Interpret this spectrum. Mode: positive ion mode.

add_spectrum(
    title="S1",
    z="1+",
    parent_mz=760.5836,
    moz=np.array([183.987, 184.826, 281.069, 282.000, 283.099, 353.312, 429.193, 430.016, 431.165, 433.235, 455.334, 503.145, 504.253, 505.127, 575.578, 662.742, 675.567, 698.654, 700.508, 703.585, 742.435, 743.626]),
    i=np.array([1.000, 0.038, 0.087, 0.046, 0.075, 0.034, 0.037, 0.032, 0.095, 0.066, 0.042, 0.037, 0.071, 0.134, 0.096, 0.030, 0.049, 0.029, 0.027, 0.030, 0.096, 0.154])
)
Ion formula probably C42H83NO8P+. Elutes at 2143 s.

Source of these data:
Organism or sample type: Homo sapiens
MS platform: LTQ Orbitrap Velos
Sample: method: lipidomics, positive mode, LTQ Orbitrap Velos, HSS T3 column; extract: MPLEx chloroform/methanol, organic phase; time: 48 h; material: primary human airway epithelial cells; treatment: mock infection
Dataset: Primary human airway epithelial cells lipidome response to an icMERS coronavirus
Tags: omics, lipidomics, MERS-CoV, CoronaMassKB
